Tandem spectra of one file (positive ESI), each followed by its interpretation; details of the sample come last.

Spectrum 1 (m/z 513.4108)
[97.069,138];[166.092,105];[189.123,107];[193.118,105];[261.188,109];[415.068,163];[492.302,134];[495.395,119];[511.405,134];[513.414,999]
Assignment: Tentative composition C28H58NaO6+. This ion alone may not settle the call. It comes off at 519 s.

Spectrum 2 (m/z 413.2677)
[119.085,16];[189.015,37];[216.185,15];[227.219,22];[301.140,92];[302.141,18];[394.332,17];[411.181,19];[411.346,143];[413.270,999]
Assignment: Tentative composition C24H38NaO4+. It comes off at 505 s.

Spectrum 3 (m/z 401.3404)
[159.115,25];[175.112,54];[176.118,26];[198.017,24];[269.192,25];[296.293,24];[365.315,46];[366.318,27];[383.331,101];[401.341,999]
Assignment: Composition C27H45O2+; not identified further. It comes off at 490 s.

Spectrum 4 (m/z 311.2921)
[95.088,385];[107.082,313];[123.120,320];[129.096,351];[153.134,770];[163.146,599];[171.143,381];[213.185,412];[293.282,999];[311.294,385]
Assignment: Tentative composition C20H39O2+. Much of the strong signal is not assigned to this ion. It comes off at 499 s.

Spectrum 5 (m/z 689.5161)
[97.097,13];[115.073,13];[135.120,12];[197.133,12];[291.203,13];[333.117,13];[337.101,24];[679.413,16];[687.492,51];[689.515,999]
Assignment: Tentative composition C36H74NaO10+. This ion alone may not settle the call. It comes off at 513 s.

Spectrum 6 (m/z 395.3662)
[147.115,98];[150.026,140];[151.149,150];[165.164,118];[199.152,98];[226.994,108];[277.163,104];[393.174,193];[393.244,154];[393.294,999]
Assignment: Low-mass fragments fit 165.164 C12H21+, 151.149 C11H19+. It comes off at 510 s.

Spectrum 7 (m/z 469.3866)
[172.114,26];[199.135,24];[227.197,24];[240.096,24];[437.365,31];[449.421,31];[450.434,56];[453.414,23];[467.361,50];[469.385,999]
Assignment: Composition C26H54NaO5+; not identified further. This ion alone may not settle the call. It comes off at 519 s.

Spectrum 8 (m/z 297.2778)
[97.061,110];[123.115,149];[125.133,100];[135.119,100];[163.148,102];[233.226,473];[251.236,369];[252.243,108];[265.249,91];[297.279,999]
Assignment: Likely the lipid FA 17:1 ethyl ester (C19H36O2, [M+H]+). It comes off at 517 s.

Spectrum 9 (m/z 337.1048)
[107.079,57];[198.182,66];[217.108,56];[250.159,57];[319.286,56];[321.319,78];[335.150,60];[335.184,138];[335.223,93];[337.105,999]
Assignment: Tentative composition C18H18NaO5+. This scan alone may not settle the call. It comes off at 514 s.

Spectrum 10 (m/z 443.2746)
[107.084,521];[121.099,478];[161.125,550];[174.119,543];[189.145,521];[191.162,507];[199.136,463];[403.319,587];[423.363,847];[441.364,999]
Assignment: No annotation. It comes off at 500 s.

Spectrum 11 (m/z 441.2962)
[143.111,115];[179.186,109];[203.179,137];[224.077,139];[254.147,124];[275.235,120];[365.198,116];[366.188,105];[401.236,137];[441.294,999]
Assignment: Composition C26H42NaO4+; not identified further. This ion alone may not settle the call. It comes off at 524 s.

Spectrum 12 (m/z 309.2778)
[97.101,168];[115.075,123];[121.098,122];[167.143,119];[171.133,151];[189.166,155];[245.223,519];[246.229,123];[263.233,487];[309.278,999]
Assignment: Tentative composition C20H37O2+. It comes off at 510 s.

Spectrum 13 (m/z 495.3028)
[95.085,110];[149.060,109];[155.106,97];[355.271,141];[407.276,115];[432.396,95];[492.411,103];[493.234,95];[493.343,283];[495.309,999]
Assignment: Tentative composition C24H48O8P+. This scan alone may not settle the call. It comes off at 510 s.

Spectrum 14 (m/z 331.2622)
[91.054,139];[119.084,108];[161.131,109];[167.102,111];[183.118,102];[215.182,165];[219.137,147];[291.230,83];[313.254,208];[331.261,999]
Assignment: Composition C22H35O2+; not identified further. It comes off at 492 s.

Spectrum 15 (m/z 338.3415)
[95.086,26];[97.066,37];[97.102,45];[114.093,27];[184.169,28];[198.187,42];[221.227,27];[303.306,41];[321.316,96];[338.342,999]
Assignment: Tentatively the lipid FA 22:1 amide (C22H43NO, [M+H]+). It comes off at 506 s.
Peaks: 95.086 C7H11+ | 97.066 C6H9O+ | 97.102 C7H13+ | 184.169 C11H22NO+ | 198.187 C12H24NO+ | 221.227 C16H29+ | 303.306 C22H39+ | 321.316 C22H41O+ | 338.342 C22H44NO+ (precursor)

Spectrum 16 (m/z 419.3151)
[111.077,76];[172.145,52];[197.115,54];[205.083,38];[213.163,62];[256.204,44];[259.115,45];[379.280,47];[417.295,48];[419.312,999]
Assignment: Tentative composition C24H44NaO4+. This scan alone may not settle the call. It comes off at 488 s.
Peaks: 111.077 C5H12NaO+ | 197.115 C9H18NaO3+ | 205.083 C10H14NaO3+ | 379.280 C21H40NaO4+ | 419.312 C24H44NaO4+ (precursor)

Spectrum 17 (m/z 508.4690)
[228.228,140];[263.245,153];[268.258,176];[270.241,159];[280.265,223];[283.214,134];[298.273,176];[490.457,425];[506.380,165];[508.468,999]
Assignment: Composition C32H62NO3+; not identified further. This scan alone may not settle the call. It comes off at 510 s.

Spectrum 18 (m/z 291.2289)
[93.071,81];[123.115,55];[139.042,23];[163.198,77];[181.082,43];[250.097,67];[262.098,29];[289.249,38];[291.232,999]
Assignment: Composition C17H32NaO2+; not identified further. This ion alone may not settle the call. It comes off at 490 s.

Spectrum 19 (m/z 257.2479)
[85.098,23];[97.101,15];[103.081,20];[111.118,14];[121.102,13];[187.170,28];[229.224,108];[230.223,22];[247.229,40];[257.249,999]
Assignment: Ion C16H33O2+, likely [M+H]+ of C16H32O2; structure open. It comes off at 494 s.

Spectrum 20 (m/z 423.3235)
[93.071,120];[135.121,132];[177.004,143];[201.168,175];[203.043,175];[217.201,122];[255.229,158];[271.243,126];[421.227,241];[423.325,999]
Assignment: Tentative composition C29H43O2+. This scan alone may not settle the call. Much of the strong signal is not assigned to this ion. It comes off at 496 s.

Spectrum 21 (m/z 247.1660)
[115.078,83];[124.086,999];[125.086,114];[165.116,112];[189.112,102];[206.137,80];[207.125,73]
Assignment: Composition C12H19N6+; not identified further. This scan alone may not settle the call. It comes off at 518 s.
Peaks: 124.086 C6H10N3+ | 189.112 C10H13N4+

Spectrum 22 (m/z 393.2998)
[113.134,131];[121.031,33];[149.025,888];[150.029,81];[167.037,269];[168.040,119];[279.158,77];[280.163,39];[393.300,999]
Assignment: Composition C24H41O4+; not identified further. This scan alone may not settle the call. It comes off at 505 s.

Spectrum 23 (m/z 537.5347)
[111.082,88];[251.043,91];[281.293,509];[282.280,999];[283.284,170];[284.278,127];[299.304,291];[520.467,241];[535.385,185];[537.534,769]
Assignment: Ion C34H69N2O2+, likely [M+H]+ of C34H68N2O2; structure open. It comes off at 502 s.
Peaks: 111.082 C7H11O+ | 282.280 C18H36NO+ | 299.304 C18H39N2O+ | 537.534 C34H69N2O2+ (precursor)
Possible structures for C34H68N2O2 [M+H]+ (probability): N-[2-(hexadecanoylamino)ethyl]hexadecanamide, CCCCCCCCCCCCCCCC(=O)NCCNC(=O)CCCCCCCCCCCCCCC: 0.29 | 2-hexyl-N-[2-(2-hexyldecanoylamino)ethyl]decanamide, CCCCCCCCC(CCCCCC)C(=O)NCCNC(=O)C(CCCCCC)CCCCCCCC: 0.07 | 18-(hexadecanoylamino)octadecanamide, CCCCCCCCCCCCCCCC(=O)NCCCCCCCCCCCCCCCCCC(N)=O: 0.03 | something else: 0.61

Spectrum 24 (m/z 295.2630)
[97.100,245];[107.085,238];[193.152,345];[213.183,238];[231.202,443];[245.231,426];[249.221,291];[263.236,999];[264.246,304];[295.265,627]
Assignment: Composition C19H35O2+; not identified further. Much of the strong signal is not assigned to this ion. It comes off at 496 s.

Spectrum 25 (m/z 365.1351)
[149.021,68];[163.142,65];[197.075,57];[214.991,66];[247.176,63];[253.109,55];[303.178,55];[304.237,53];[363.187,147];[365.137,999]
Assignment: Composition C20H22NaO5+; not identified further. This ion alone may not settle the call. It comes off at 520 s.

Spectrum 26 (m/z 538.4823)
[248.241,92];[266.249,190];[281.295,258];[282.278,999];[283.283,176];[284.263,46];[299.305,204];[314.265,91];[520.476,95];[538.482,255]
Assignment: Tentative composition C33H64NO4+. This scan alone may not settle the call. It comes off at 506 s.
Peaks: 266.249 C17H32NO+ | 282.278 C18H36NO+ | 520.476 C33H62NO3+ | 538.482 C33H64NO4+ (precursor)

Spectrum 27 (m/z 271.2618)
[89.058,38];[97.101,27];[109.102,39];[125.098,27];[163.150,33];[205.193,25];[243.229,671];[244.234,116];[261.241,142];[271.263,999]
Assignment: Composition C17H35O2+; not identified further. This scan alone may not settle the call. It comes off at 510 s.

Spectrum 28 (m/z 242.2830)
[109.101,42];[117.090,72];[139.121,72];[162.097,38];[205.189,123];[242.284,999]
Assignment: Tentative composition C16H36N+. It comes off at 511 s.

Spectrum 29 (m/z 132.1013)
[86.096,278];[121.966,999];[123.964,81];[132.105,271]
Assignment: Tentative composition C6H14NO2+. This scan alone may not settle the call. Much of the strong signal is not assigned to this ion. It comes off at 523 s.

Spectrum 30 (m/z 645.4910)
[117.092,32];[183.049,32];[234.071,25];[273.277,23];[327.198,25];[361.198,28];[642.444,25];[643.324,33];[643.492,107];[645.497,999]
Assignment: Tentative composition C34H70NaO9+. This ion alone may not settle the call. It comes off at 514 s.

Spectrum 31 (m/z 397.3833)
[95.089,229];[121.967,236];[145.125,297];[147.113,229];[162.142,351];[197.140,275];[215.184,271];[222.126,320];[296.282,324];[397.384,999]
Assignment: Tentative composition C29H49+. This scan alone may not settle the call. Much of the strong signal is not assigned to this ion. It comes off at 503 s.

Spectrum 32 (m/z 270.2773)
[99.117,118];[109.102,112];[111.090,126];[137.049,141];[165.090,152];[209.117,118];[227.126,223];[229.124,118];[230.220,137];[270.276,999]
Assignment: Low-mass fragments fit 99.117 C7H15+. It comes off at 525 s.

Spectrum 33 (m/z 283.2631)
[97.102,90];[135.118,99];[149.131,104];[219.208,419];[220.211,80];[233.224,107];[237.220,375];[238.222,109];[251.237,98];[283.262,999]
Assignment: Composition C18H35O2+; not identified further. This scan alone may not settle the call. It comes off at 503 s.

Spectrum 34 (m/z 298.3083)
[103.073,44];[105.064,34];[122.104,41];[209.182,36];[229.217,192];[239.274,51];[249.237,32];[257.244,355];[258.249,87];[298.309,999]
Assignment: Composition C19H40NO+; not identified further. This scan alone may not settle the call. It comes off at 497 s.

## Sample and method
Organism: Homo sapiens
MS platform: maXis
Preparation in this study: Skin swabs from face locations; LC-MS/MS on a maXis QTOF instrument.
Sample metadata: material: facial skin swab; treatment: Colgate facial cleanser; time: day 14, 84 hours after use
Title: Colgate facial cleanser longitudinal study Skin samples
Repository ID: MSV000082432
